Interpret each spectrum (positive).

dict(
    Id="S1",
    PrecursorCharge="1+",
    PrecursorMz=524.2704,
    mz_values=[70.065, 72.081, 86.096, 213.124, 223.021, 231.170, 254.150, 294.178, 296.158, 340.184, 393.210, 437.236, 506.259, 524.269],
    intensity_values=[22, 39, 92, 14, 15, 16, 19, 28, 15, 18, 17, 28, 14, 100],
    assignment=["C4H8N+", "C4H10N+", "C5H12N+", "C10H17N2O3+", "", "C11H23N2O3+", "C12H20N3O3+", "", "C12H23N3NaO4+", "C14H27N3NaO5+", "C17H30N4NaO5+", "", "C22H37N5NaO7+ loss of H2O", "C22H39N5NaO8+ (precursor)"]
)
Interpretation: Tentative composition C22H39N5NaO8+. Another ion of the same compound would help confirm this. (p = 0.51). Retention time: 127 s.

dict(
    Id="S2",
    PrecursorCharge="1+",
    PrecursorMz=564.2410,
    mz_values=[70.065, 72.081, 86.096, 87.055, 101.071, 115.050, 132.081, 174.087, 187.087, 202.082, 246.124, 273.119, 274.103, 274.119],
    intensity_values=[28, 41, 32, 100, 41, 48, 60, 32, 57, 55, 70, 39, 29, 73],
    assignment=["C4H8N+", "C4H10N+", "C5H12N+", "C3H7N2O+", "C4H9N2O+", "C4H7N2O2+", "C9H10N+", "C6H12N3O3+", "C11H11N2O+", "C7H12N3O4+", "C13H16N3O2+", "", "C10H16N3O6+", "C14H16N3O3+"]
)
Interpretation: Tentative composition C24H34N7O9+. (p = 0.76). Retention time: 129 s.
Candidates for C24H33N7O9 [M+H]+, with the chance of each: 0.13 CC(NC(=O)C(CO)NC(=O)CNC(=O)CN)C(=O)NC(Cc1c[nH]c2ccccc12)C(=O)NC(CO)C(=O)O; 0.04 NC(=O)NCCCC(NC(=O)C(Cc1c[nH]c2ccccc12)NC(=O)C(N)CO)C(=O)NC(CC(=O)O)C(=O)O (in silico); 0.83 something else

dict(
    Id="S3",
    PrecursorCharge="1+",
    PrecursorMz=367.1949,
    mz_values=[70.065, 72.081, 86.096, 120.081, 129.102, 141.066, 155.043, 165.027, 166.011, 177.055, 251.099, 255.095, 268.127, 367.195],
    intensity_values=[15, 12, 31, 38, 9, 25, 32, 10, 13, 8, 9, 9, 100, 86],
    assignment=["C4H8N+", "C4H10N+", "C5H12N+", "C8H10N+", "C6H13N2O+", "C6H9N2O2+", "C4H8N2NaO3+", "C5H6N2NaO3+", "C5H5NNaO4+", "C10H9O3+", "", "C9H16N2NaO5+", "C10H19N3NaO4+ loss of C5H9NO", "C15H28N4NaO5+ (precursor)"]
)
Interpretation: Tentative composition C15H28N4NaO5+. (p = 0.52). Retention time: 129 s.

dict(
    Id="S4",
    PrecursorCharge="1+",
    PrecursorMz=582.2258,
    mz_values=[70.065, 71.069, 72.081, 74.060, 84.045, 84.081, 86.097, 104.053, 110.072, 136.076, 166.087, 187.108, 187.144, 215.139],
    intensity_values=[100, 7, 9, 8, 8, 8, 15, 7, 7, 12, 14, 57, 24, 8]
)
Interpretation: Tentative formulas, best first: C21H36N5O14+ (score 0.16, explains 86%). Fragments with one fitting formula: 166.087 C9H12NO2+, 136.076 C8H10NO+, 110.072 C5H8N3+, 86.097 C5H12N+, 84.081 C5H10N+, 84.045 C4H6NO+, 74.060 C3H8NO+, 72.081 C4H10N+, 70.065 C4H8N+. Possible markers: 70.065 (proline immonium). Retention time: 131 s.

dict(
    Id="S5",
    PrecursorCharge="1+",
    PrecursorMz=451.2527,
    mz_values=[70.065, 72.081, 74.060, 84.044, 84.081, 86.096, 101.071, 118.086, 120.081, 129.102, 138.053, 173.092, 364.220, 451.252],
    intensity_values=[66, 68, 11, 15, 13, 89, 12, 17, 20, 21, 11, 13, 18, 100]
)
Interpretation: Tentative formulas, best first: C20H36N4NaO6+ (score 0.26, explains 97%). Fragments with one fitting formula: 173.092 C7H13N2O3+, 129.102 C6H13N2O+, 120.081 C8H10N+, 118.086 C5H12NO2+, 101.071 C4H9N2O+, 86.096 C5H12N+, 84.081 C5H10N+, 84.044 C4H6NO+, 74.060 C3H8NO+, 72.081 C4H10N+, 70.065 C4H8N+. Possible markers: 120.081 (phenylalanine immonium), 86.096 (leucine or isoleucine immonium), 84.044 (glutamate or glutamine fragment). Retention time: 135 s.

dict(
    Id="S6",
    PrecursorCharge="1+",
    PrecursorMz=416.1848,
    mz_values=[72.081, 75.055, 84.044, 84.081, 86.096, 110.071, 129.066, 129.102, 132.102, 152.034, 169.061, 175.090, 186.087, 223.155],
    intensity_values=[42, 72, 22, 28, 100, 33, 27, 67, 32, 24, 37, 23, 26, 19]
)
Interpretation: Tentative formulas, best first: C18H30N3O6S+ (score 0.62, explains 93%). The first would be C18H29N3O6S as [M+H]+. Assuming C18H30N3O6S+: fragments: 186.087 C7H12N3O3+, 175.090 C7H15N2OS+, 169.061 C7H9N2O3+, 152.034 C7H6NO3+, 132.102 C6H14NO2+, 129.102 C6H13N2O+, 129.066 C5H9N2O2+, 110.071 C5H8N3+, 86.096 C5H12N+, 84.081 C5H10N+, 84.044 C4H6NO+, 75.055 C2H7N2O+, 72.081 C4H10N+. Retention time: 135 s.

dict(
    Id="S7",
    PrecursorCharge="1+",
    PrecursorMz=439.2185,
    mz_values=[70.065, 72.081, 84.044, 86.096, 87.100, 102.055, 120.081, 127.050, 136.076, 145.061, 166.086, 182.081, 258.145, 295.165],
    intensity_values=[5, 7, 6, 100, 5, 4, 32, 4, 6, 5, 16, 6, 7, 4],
    assignment=["C4H8N+", "C4H10N+", "C4H6NO+", "C5H12N+", "", "C4H8NO2+", "C8H10N+", "", "C8H10NO+", "C5H9N2O3+", "C9H12NO2+", "C9H12NO3+", "C11H20N3O4+", ""]
)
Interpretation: Likely formula C20H30N4O7 ([M+H]+, ion C20H31N4O7+). (p = 0.76). Retention time: 137 s.

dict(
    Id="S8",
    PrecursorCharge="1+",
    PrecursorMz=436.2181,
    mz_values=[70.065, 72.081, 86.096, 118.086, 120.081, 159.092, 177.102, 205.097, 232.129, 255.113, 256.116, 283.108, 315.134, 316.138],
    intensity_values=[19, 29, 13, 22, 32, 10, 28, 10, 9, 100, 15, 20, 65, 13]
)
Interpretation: Fragments with one fitting formula: 159.092 C10H11N2+, 120.081 C8H10N+, 118.086 C5H12NO2+, 86.096 C5H12N+, 72.081 C4H10N+, 70.065 C4H8N+. Possible markers: 120.081 (phenylalanine immonium), 70.065 (proline immonium). Retention time: 148 s.

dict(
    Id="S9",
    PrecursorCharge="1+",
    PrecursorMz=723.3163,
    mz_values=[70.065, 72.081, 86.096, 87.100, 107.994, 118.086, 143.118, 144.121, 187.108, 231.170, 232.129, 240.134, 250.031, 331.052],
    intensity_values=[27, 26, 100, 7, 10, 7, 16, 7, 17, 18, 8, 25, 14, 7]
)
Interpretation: Fragments with one fitting formula: 143.118 C7H15N2O+, 118.086 C5H12NO2+, 86.096 C5H12N+, 72.081 C4H10N+, 70.065 C4H8N+. Possible markers: 86.096 (leucine or isoleucine immonium), 70.065 (proline immonium). Retention time: 149 s.

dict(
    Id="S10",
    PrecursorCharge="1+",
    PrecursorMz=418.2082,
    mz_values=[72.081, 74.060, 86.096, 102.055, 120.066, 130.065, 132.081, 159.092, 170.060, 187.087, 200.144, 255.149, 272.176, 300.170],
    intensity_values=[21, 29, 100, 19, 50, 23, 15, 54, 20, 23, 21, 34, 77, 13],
    assignment=["C4H10N+", "C3H8NO+", "C5H12N+", "C4H8NO2+", "C4H10NO3+", "C9H8N+", "C9H10N+", "C10H11N2+", "C11H8NO+", "C11H11N2O+", "C14H18N+", "C16H19N2O+", "C16H22N3O+", "C17H22N3O2+"]
)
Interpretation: Tentative composition C20H28N5O5+. (p = 0.58). Retention time: 156 s.
Candidates for C20H27N5O5 [M+H]+, with the chance of each: 0.07 CC(C)C(NC(=O)CNC(=O)CN)C(=O)NC(Cc1c[nH]c2ccccc12)C(=O)O; 0.05 CC(C)C(N)C(=O)NC(Cc1c[nH]c2ccccc12)C(=O)NC(CC(N)=O)C(=O)O; 0.04 CC(C)C(NC(=O)C(N)Cc1c[nH]c2ccccc12)C(=O)NC(CC(N)=O)C(=O)O; 0.03 CC(C)C(NC(=O)C(Cc1c[nH]c2ccccc12)NC(=O)C(N)CC(N)=O)C(=O)O; 0.81 something else

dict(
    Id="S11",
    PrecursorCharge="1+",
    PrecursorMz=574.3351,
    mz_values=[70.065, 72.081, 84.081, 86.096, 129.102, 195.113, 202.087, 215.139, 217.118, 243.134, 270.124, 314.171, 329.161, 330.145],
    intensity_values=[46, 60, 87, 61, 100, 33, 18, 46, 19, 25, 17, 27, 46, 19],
    assignment=["C4H8N+", "C4H10N+", "C5H10N+", "C5H12N+", "C6H13N2O+", "C10H15N2O2+", "C12H12NO2+", "C10H19N2O3+", "C9H17N2O4+", "C11H19N2O4+", "C15H16N3O2+", "C14H24N3O5+", "C17H21N4O3+", "C17H20N3O4+"]
)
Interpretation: Tentative composition C28H44N7O6+. (p = 0.53). Retention time: 162 s.

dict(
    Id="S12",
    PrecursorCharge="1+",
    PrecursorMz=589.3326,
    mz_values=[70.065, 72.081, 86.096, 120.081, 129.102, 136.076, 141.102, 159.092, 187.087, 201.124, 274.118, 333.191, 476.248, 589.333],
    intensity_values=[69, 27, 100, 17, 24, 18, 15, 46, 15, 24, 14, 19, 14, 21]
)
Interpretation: Fragments with one fitting formula: 159.092 C10H11N2+, 141.102 C7H13N2O+, 136.076 C8H10NO+, 129.102 C6H13N2O+, 120.081 C8H10N+, 86.096 C5H12N+, 72.081 C4H10N+, 70.065 C4H8N+. Possible markers: 159.092 (tryptophan immonium), 136.076 (tyrosine immonium), 120.081 (phenylalanine immonium). Retention time: 171 s.

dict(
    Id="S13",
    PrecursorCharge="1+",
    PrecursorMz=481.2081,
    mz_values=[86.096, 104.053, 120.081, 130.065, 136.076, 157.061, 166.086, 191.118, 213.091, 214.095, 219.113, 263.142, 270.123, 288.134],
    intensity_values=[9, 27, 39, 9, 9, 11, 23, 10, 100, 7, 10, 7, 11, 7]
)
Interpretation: Tentative formulas, best first: C25H29N4O6+ (score 0.23, explains 89%). Fragments with one fitting formula: 157.061 C6H9N2O3+, 136.076 C8H10NO+, 130.065 C9H8N+, 120.081 C8H10N+, 86.096 C5H12N+. Possible markers: 120.081 (phenylalanine immonium). Retention time: 183 s.

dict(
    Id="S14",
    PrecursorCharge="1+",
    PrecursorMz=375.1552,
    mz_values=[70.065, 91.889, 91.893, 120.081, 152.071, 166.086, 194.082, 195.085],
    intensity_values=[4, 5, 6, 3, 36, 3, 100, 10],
    assignment=["C4H8N+", "", "", "", "C8H10NO2+", "", "C10H12NO3+", ""]
)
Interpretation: Likely formula C19H22N2O6 ([M+H]+, ion C19H23N2O6+). (p = 0.78). Retention time: 185 s.
Candidates for C19H22N2O6 [M+H]+, with the chance of each: 0.46 Cc1c(C=O)[nH]c(Cc2[nH]c(C=O)c(C)c2CCC(=O)O)c1CCC(=O)O; 0.03 Cc1c(Cc2[nH]c(C=O)c(CCC(=O)O)c2C)[nH]c(C=O)c1CCC(=O)O (in silico); 0.51 something else

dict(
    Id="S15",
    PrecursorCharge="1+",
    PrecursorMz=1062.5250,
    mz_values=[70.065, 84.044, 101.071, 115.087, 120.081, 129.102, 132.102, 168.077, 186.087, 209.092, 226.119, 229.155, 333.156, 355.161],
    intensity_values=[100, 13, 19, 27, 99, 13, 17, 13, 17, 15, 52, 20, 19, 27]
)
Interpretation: Fragments with one fitting formula: 168.077 C7H10N3O2+, 132.102 C6H14NO2+, 129.102 C6H13N2O+, 120.081 C8H10N+, 115.087 C5H11N2O+, 101.071 C4H9N2O+, 84.044 C4H6NO+, 70.065 C4H8N+. Possible markers: 120.081 (phenylalanine immonium), 70.065 (proline immonium). Retention time: 194 s.

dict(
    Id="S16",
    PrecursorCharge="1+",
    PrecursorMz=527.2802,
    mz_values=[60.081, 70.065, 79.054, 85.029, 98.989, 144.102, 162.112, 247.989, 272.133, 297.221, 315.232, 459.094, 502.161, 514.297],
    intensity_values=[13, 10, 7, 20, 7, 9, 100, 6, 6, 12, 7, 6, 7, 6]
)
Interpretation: Tentative formulas, best first: C22H43N2O12+ (score 0.09, explains 68%). Fragments with one fitting formula: 162.112 C7H16NO3+, 144.102 C7H14NO2+, 85.029 C4H5O2+, 79.054 C6H7+, 70.065 C4H8N+, 60.081 C3H10N+. Possible markers: 85.029 (the acylcarnitine marker). Retention time: 202 s.

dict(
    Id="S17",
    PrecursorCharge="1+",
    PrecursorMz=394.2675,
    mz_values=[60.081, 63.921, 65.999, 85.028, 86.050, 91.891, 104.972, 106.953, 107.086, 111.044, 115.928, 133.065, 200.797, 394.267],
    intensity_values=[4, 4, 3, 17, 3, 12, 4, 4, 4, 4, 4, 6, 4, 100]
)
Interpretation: Ion formula C19H37N3NaO4+; adduct and structure open. Another ion of the same compound would help confirm this. Retention time: 206 s.

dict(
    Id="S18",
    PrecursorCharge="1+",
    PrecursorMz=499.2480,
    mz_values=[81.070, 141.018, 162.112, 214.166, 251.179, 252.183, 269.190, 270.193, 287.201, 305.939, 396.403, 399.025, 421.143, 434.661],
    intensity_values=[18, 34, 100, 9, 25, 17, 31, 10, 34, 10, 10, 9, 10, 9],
    assignment=["C6H9+", "C6H5O4+", "", "", "C19H23+", "", "C19H25O+", "", "C19H27O2+", "", "", "", "", ""]
)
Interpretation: Tentative composition C27H40NaO5S+. Another ion of the same compound would help confirm this. (p = 0.77). Retention time: 213 s.

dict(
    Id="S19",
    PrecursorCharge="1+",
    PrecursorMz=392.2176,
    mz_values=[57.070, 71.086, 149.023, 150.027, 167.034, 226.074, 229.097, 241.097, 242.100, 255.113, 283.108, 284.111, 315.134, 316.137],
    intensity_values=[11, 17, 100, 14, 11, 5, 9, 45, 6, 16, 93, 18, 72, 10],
    assignment=["C4H9+", "C5H11+", "C8H5O3+", "", "C8H7O4+", "", "C13H13N2O2+", "", "", "", "", "", "C17H19N2O4+ loss of C3H11NO", ""]
)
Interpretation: Tentative composition C20H30N3O5+. This spectrum alone may not be enough to confirm it. (p = 0.77). Retention time: 219 s.
Candidates for C20H29N3O5 [M+H]+, with the chance of each: 0.18 Pro-Ile-Tyr, CCC(C)C(NC(=O)C1CCCN1)C(=O)NC(Cc1ccc(O)cc1)C(=O)O; 0.04 Pro-Leu-Tyr, CC(C)CC(NC(=O)C1CCCN1)C(=O)NC(Cc1ccc(O)cc1)C(=O)O; 0.78 something else

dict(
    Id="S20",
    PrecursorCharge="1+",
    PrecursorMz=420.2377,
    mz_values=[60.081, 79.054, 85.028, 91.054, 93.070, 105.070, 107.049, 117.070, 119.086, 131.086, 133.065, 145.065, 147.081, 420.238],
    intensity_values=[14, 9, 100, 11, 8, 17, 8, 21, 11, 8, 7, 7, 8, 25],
    assignment=["C3H10N+", "C6H7+", "C4H5O2+", "C7H7+", "C7H9+", "C8H9+", "C7H7O+", "C9H9+", "C9H11+", "C10H11+", "C9H9O+", "C10H9O+", "C10H11O+", "C23H34NO6+ (precursor)"]
)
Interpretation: A weak lead: CAR 16:6;O2, C23H33NO6, [M+H]+. (p = 0.51). Retention time: 220 s.

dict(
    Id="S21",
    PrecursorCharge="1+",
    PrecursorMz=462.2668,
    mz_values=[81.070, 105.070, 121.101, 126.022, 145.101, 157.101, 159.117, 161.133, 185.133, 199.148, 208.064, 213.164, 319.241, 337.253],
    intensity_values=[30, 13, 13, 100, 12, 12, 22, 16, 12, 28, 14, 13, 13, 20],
    assignment=["C6H9+", "C8H9+", "C9H13+", "C2H8NO3S+", "C11H13+", "C12H13+", "C12H15+", "C12H17+", "C14H17+", "C15H19+", "C7H14NO4S+", "C16H21+", "C24H31+", "C24H33O+"]
)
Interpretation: Tentative composition C26H40NO4S+. (p = 0.64). Retention time: 226 s.

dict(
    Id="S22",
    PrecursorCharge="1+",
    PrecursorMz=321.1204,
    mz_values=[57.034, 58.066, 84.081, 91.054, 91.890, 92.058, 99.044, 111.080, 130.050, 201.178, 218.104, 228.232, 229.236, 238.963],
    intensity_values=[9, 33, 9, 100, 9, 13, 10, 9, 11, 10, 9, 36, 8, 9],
    assignment=["C3H5O+", "C3H8N+", "C5H10N+", "C7H7+", "", "", "C5H7O2+", "C7H11O+", "C5H8NO3+", "", "", "", "", ""]
)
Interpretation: Tentative composition C17H18N2NaO3+. Another ion of the same compound would help confirm this. (p = 0.78). Retention time: 232 s.

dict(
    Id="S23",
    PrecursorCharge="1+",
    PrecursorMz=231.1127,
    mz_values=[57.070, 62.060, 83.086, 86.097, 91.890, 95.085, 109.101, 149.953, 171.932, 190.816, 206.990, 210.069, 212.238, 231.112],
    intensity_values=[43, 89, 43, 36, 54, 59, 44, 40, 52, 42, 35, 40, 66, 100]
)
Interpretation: Likely formula C13H14N2O2 ([M+H]+, ion C13H15N2O2+). Retention time: 261 s.

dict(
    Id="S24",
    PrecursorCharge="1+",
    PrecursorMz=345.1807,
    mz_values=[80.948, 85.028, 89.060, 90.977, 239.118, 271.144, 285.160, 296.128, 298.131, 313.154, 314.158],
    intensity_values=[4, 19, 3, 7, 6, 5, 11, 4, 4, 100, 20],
    assignment=["", "C4H5O2+", "", "", "C15H15N2O+", "C16H19N2O2+ loss of C3H6O2", "C17H21N2O2+ loss of C2H4O2", "C18H18NO3+ loss of CH7NO", "", "C18H21N2O3+ loss of CH4O", ""]
)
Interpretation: Likely formula C19H24N2O4 ([M+H]+, ion C19H25N2O4+). (p = 0.88). Retention time: 265 s.

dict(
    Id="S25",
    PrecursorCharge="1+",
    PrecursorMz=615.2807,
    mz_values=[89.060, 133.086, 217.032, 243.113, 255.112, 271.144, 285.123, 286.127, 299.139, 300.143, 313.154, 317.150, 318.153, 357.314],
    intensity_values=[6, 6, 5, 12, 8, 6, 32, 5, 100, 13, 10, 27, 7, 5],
    assignment=["", "", "", "C14H15N2O2+", "C15H15N2O2+", "C16H19N2O2+", "C16H17N2O3+", "", "C17H19N2O3+", "", "C18H21N2O3+", "C17H21N2O4+", "", ""]
)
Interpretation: Tentative composition C34H39N4O7+. (p = 0.62). Retention time: 271 s.

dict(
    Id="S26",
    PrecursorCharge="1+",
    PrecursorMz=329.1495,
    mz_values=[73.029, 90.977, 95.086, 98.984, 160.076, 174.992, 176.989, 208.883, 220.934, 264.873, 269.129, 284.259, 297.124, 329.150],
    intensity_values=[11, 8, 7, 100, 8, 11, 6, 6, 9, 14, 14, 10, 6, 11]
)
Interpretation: Precursor loses C2H4O2 to 269.129. Fragments with one fitting formula: 95.086 C7H11+, 73.029 C3H5O2+. Retention time: 275 s.

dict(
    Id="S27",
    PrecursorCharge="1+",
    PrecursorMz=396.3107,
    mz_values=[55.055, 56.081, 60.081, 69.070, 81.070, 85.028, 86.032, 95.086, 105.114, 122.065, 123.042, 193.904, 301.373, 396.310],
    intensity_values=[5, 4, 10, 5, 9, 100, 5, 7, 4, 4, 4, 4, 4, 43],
    assignment=["C4H7+", "", "C3H10N+", "C5H9+", "C6H9+", "C4H5O2+", "", "C7H11+", "", "", "", "", "", "C23H42NO4+ (precursor)"]
)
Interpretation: Ion formula C23H42NO4+; adduct and structure open. Likely class: Fatty Acyls. A better scan would help confirm this. (p = 0.97). Retention time: 292 s.

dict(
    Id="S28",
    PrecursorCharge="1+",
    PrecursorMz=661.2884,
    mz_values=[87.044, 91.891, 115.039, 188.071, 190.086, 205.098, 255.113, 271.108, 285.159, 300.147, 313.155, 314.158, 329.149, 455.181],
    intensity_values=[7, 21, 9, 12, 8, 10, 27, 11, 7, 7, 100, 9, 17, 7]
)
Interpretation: Tentative formulas, best first: C38H42N2NaO7+ (score 0.11, explains 82%). Fragments with one fitting formula: 115.039 C5H7O3+, 87.044 C4H7O2+. Retention time: 302 s.

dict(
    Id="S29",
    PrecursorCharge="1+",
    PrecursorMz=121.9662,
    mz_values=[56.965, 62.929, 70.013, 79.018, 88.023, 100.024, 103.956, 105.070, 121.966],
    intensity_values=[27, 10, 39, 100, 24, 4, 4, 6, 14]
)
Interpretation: Unassigned. Retention time: 313 s.

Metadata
Organism or sample type: Homo sapiens
Instrument: Q Exactive
Study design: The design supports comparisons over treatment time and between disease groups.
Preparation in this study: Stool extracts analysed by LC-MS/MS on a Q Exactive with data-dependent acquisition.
Material: feces
Time: week 0
Clinical group: Crohn's disease
Project: Untargeted Metabolomics Samples UCSD
